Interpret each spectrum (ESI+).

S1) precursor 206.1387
# over 70%
206.139 [C9H20NO4+ precursor]
# 30 to 70%
174.112 [C8H16NO3+]
# 10 to 30%
98.060 [C5H8NO+]	118.086 [C5H12NO2+]	74.060 [C3H8NO+]	142.086 [C7H12NO2+]	116.071 [C5H10NO2+]	88.076 [C4H10NO+]	99.044 [C5H7O2+]	126.055 [C6H8NO2+]	75.044 [C3H7O2+]	114.055	112.076 [C6H10NO+]	156.066
Annotation: Ion C9H20NO4+, likely [M+H]+ of C9H19NO4; structure open. tR 0.9 min.

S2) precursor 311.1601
# over 70%
311.160 [C15H23N2O5+ precursor]
# 30 to 70%
136.076 [C8H10NO+]	293.113
# 10 to 30%
153.102 [C8H13N2O+]	165.055 [C9H9O3+]	202.078	182.081 [C9H12NO3+]	294.098	293.160	265.118 [C13H17N2O4+]	293.149 [C15H21N2O4+]	224.128 [C12H18NO3+]	248.092 [C13H14NO4+]	294.133 [C15H20NO5+]
Annotation: The ion is C15H23N2O5+. Likely class: Carboxylic acids and derivatives. A better scan would help confirm this. tR 1.9 min.

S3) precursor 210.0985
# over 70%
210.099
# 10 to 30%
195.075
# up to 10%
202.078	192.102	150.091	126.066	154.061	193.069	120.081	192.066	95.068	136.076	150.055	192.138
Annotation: Ion C8H12N5O2+, likely [M+H]+ of C8H11N5O2; structure open. tR 1.7 min.

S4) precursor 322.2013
# over 70%
322.201 [C18H28NO4+ precursor]
# up to 10%
138.055 [C7H8NO2+]	304.118	123.104	305.113	126.055 [C6H8NO2+]	192.175 [C13H22N+]	277.118	304.129	202.078	84.044 [C4H6NO+]	86.096 [C5H12N+]	70.065 [C4H8N+]	304.154
Annotation: Best ion formula, uncertain: C18H28NO4+. tR 2.2 min.

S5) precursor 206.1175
# over 70%
206.117 [C12H16NO2+ precursor]
# up to 10%
88.076 [C4H10NO+]	132.102	86.096 [C5H12N+]	174.112	103.021	74.060 [C3H8NO+]	98.060 [C5H8NO+]	118.086 [C5H12NO2+]	188.070	202.078	114.091 [C6H12NO+]	178.086 [C10H12NO2+]	156.065
Annotation: Best ion formula, uncertain: C12H16NO2+. tR 1.6 min.

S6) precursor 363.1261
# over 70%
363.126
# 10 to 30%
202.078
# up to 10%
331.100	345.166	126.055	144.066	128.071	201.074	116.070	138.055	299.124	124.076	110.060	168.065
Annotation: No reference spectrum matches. Formula: undetermined. Precursor loses CH4O to 331.100, C6H10O5 to 201.074. Low-mass fragments fit 168.065 C8H10NO3+, 144.066 C6H10NO3+, 138.055 C7H8NO2+, 128.071 C6H10NO2+, 126.055 C6H8NO2+, 124.076 C7H10NO+, 116.070 C5H10NO2+, 110.060 C6H8NO+. tR 1.2 min.

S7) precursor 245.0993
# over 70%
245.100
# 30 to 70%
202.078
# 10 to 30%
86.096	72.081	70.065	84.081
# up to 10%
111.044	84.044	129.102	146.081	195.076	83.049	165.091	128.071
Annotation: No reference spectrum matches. Formula: undetermined. Low-mass fragments fit 129.102 C6H13N2O+, 128.071 C6H10NO2+, 86.096 C5H12N+, 84.081 C5H10N+, 84.044 C4H6NO+, 83.049 C5H7O+, 72.081 C4H10N+, 70.065 C4H8N+. Often a marker: 86.096 (leucine or isoleucine immonium), 84.081 (lysine or pipecolate immonium), 84.044 (glutamate or glutamine fragment); isomers are possible. tR 1.8 min.

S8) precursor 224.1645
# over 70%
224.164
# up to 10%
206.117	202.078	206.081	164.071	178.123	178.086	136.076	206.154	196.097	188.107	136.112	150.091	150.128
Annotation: Best ion formula, uncertain: C13H22NO2+. The call may need more than this one scan. tR 2.5 min.

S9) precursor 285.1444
# over 70%
285.144 [C13H21N2O5+ precursor]
# 10 to 30%
270.121 [C12H18N2O5+•]
# up to 10%
197.092 [C9H13N2O3+]	239.103 [C11H15N2O4+]	202.078	252.110 [C12H16N2O4+•]	225.123 [C11H17N2O3+ (*N=C1CC(O)(CO)CC(NC=CC)=C1OC)]	239.139 [C12H19N2O3+]	224.116 [C11H16N2O3+•]	226.131 [C11H18N2O3+•]	267.134 [C13H19N2O4+]	253.118 [C12H17N2O4+]	98.984	111.044 [C6H7O2+]
Annotation: Likely Palythene, CC=CNC1=C(OC)C(=NCC(=O)O)CC(O)(CO)C1 (C13H20N2O5, [M+H]+). Likely class: Carboxylic acids and derivatives. tR 0.8 min.
Candidates for C13H20N2O5 [M+H]+, with the chance of each: Palythene, CC=CNC1=C(OC)C(=NCC(=O)O)CC(O)(CO)C1 0.72; something else 0.28

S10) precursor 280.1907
# over 70%
280.191 [C16H26NO3+ precursor]
# 10 to 30%
212.128 [C11H18NO3+]
# up to 10%
248.092	202.078	262.144	180.138 [C11H18NO+]	262.107	202.123 [C13H16NO+]	86.096 [C5H12N+]	91.054 [C7H7+]	220.133 [C13H18NO2+]	234.113	248.128	220.097
Annotation: Best ion formula, uncertain: C16H26NO3+. tR 3.2 min.

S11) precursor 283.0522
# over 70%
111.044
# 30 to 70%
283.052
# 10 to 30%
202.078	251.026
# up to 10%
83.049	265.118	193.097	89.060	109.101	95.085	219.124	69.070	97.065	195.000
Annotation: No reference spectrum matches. Tentative formulas, best first: C17H12ClO2+ (score 0.54, explains 67%). Under C17H12ClO2+: main product ions: 251.026 C16H8ClO+, 111.044 C6H7O2+, 83.049 C5H7O+. Precursor loses CH4O to 251.026. tR 1.4 min.

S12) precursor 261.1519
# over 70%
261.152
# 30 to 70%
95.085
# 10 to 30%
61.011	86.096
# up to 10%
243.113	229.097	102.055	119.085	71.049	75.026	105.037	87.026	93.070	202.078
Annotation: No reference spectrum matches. Formula: undetermined. Low-mass fragments fit 95.085 C7H11+, 71.049 C4H7O+. tR 2.2 min.

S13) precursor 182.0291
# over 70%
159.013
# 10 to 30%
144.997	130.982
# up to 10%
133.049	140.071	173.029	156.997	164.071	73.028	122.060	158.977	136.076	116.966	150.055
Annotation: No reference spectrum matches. Formula: undetermined. tR 1.0 min.

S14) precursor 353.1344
# over 70%
353.134 [C16H21N2O7+ precursor]
# 30 to 70%
335.124 [C16H19N2O6+]	160.097 [C7H14NO3+]
# 10 to 30%
161.100	174.112 [C8H16NO3+]	175.116	307.128 [C15H19N2O5+]	202.078	336.108 [C16H18NO7+]	317.113 [C16H17N2O5+]	335.160	88.076 [C4H10NO+]	289.118 [C15H17N2O4+]	335.087
Annotation: Best ion formula, uncertain: C16H21N2O7+. tR 2.2 min.

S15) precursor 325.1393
# over 70%
325.139 [C15H21N2O6+ precursor]
# 30 to 70%
307.129 [C15H19N2O5+]
# 10 to 30%
307.092	279.134 [C14H19N2O4+]	308.113 [C15H18NO6+]	202.078
# up to 10%
289.118 [C15H17N2O4+]	293.113 [C14H17N2O5+]	279.097 [C13H15N2O5+]	261.123 [C14H17N2O3+]	280.118 [C14H18NO5+]	290.102 [C15H16NO5+]	84.081 [C5H10N+]	262.107 [C14H16NO4+]
Annotation: Ion C15H21N2O6+, likely [M+H]+ of C15H20N2O6; structure open. tR 2.1 min.

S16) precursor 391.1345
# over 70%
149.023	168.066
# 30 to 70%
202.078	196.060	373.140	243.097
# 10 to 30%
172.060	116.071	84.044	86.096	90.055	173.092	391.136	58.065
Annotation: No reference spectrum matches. Formula: undetermined. Low-mass fragments fit 173.092 C7H13N2O3+, 172.060 C7H10NO4+, 168.066 C8H10NO3+, 116.071 C5H10NO2+, 90.055 C3H8NO2+, 86.096 C5H12N+, 84.044 C4H6NO+, 58.065 C3H8N+. Often a marker: 86.096 (leucine or isoleucine immonium), 84.044 (glutamate or glutamine fragment); isomers are possible. tR 2.9 min.

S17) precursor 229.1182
# over 70%
202.078	128.071 [C6H10NO2+]	169.097 [C8H13N2O2+]
# 30 to 70%
170.081 [C8H12NO3+]	229.118 [C10H17N2O4+ precursor]	110.060 [C6H8NO+]
# 10 to 30%
86.060 [C4H8NO+]	111.044 [C6H7O2+]	109.065 [C7H9O+]	203.086	84.044 [C4H6NO+]	98.060 [C5H8NO+]	152.071 [C8H10NO2+]	211.107 [C10H15N2O3+]
Annotation: The ion is C10H17N2O4+. tR 1.5 min.
Candidates for C10H16N2O4 [M+H]+, with the chance of each: CC(=O)NC1COC2C(NC(C)=O)COC12 0.16; something else 0.84

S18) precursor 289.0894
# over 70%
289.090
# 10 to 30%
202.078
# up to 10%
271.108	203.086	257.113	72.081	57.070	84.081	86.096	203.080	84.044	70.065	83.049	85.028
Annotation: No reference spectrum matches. Formula: undetermined. Low-mass fragments fit 86.096 C5H12N+, 85.028 C4H5O2+, 84.081 C5H10N+, 84.044 C4H6NO+, 83.049 C5H7O+, 72.081 C4H10N+, 70.065 C4H8N+, 57.070 C4H9+. tR 1.7 min.

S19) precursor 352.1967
# over 70%
352.197 [C15H30NO8+ precursor]
# 10 to 30%
174.112 [C8H16NO3+]	60.081 [C3H10N+]	202.078
# up to 10%
88.076 [C4H10NO+]	115.039 [C5H7O3+]	85.028 [C4H5O2+]	132.102 [C6H14NO2+]	83.049 [C5H7O+]	74.060 [C3H8NO+]	98.060 [C5H8NO+]	118.086 [C5H12NO2+]	179.034 [C9H7O4+]	73.028 [C3H5O2+]
Annotation: Ion C15H30NO8+, likely [M+H]+ of C15H29NO8; structure open. Likely class: Organooxygen compounds. A better scan would help confirm this. tR 1.1 min.

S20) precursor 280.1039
# over 70%
280.104 [C11H14N5O4+ precursor]
# 30 to 70%
188.057 [C8H6N5O+]	220.083 [C9H10N5O2+]	262.107	248.092
# 10 to 30%
136.062 [C5H6N5+]	206.067 [C8H8N5O2+]	262.144	248.078 [C10H10N5O3+]	220.097	202.086	202.078	234.112
# up to 10%
113.023 [C5H5O3+]
Annotation: Ion C11H14N5O4+, likely [M+H]+ of C11H13N5O4; structure open. tR 3.0 min.

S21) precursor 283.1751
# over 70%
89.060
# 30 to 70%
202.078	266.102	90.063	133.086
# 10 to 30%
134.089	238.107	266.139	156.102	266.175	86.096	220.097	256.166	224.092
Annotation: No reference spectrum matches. Formula: undetermined. Low-mass fragments fit 156.102 C8H14NO2+, 133.086 C6H13O3+, 89.060 C4H9O2+, 86.096 C5H12N+. Often a marker: 133.086 (polyethylene glycol unit), 89.060 (polyethylene glycol unit), 86.096 (leucine or isoleucine immonium); isomers are possible. tR 2.7 min.

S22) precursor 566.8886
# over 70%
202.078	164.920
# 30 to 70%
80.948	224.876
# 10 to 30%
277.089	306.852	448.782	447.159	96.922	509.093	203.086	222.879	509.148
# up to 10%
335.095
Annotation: Likely inorganic or metal-containing ion. tR 0.7 min.

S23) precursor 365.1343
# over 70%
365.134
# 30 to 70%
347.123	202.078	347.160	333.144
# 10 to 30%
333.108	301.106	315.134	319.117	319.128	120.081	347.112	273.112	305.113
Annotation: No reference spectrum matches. Formula: undetermined. Precursor loses H2O to 347.123, CH4O to 333.108, CH2O2 to 319.128, C2H4O2 to 305.113. Low-mass fragments fit 120.081 C8H10N+. Often a marker: 120.081 (phenylalanine immonium); isomers are possible. tR 3.2 min.

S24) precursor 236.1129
# over 70%
138.055 [C7H8NO2+]	126.055 [C6H8NO2+]
# 30 to 70%
144.065 [C6H10NO3+]	186.076 [C8H12NO4+]
# 10 to 30%
84.044 [C4H6NO+]	204.087 [C8H14NO5+]	168.065 [C8H10NO3+]	98.060 [C5H8NO+]
# up to 10%
96.044 [C5H6NO+]	60.044 [C2H6NO+]	97.028 [C5H5O2+]	127.039 [C6H7O3+]	116.071	218.117
Annotation: [M+H]+ of C9H17NO6; probably Methyl 2-acetamido-2-deoxy-glucopyranoside, COC1OC(CO)C(O)C(O)C1NC(C)=O or a near isomer. Likely class: Organooxygen compounds. tR 0.9 min.

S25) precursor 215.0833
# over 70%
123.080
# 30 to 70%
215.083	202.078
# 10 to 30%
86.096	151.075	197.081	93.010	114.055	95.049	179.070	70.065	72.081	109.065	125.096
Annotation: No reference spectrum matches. Formula: undetermined. Low-mass fragments fit 151.075 C9H11O2+, 125.096 C8H13O+, 114.055 C5H8NO2+, 109.065 C7H9O+, 95.049 C6H7O+, 86.096 C5H12N+, 72.081 C4H10N+, 70.065 C4H8N+. Often a marker: 86.096 (leucine or isoleucine immonium), 70.065 (proline immonium); isomers are possible. tR 1.7 min.

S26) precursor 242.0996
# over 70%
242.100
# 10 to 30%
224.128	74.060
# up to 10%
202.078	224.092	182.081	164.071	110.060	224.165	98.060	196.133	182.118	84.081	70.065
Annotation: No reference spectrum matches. Formula: undetermined. Low-mass fragments fit 98.060 C5H8NO+, 84.081 C5H10N+, 74.060 C3H8NO+, 70.065 C4H8N+. Often a marker: 84.081 (lysine or pipecolate immonium), 70.065 (proline immonium); isomers are possible. tR 1.6 min.

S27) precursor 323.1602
# over 70%
323.160 [C16H23N2O5+ precursor]
# 30 to 70%
305.149 [C16H21N2O4+]
# 10 to 30%
305.113	273.123 [C15H17N2O3+]	291.134 [C15H19N2O4+]	291.097	306.134 [C16H20NO5+]
# up to 10%
277.118 [C14H17N2O4+]	277.107 [C15H17O5+]	202.078	263.102 [C13H15N2O4+]	231.102 [C14H15O3+]	259.096 [C15H15O4+]	86.096 [C5H12N+]
Annotation: Best ion formula, uncertain: C16H23N2O5+. tR 3.2 min.

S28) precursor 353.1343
# over 70%
353.133 [C16H21N2O7+ precursor]
# 30 to 70%
335.124 [C16H19N2O6+]	202.078
# 10 to 30%
219.113 [C12H15N2O2+]	335.159	289.107	335.113	321.108 [C15H17N2O6+]	307.129 [C15H19N2O5+]	336.108 [C16H18NO7+]	321.145	336.144	293.113 [C14H17N2O5+]	307.118
Annotation: Best ion formula, uncertain: C16H21N2O7+. A better scan would help confirm this. tR 2.8 min.

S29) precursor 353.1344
# over 70%
353.133 [C16H21N2O7+ precursor]
# 30 to 70%
335.123 [C16H19N2O6+]	202.078	335.160	321.108 [C15H17N2O6+]	321.144
# 10 to 30%
289.107	335.112	293.113 [C14H17N2O5+]	307.128 [C15H19N2O5+]	307.117	336.108 [C16H18NO7+]	243.102 [C15H15O3+]	215.107 [C14H15O2+]
Annotation: Best ion formula, uncertain: C16H21N2O7+. tR 3.1 min.

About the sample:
Acquired on: Orbitrap Exploris 120
Preparation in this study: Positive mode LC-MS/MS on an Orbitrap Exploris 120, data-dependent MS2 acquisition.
Material: algal extract mixed with marine dissolved organic matter
Method: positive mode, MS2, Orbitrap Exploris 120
Dataset: DOM Interlab LCMS Study - Lab 19
Repository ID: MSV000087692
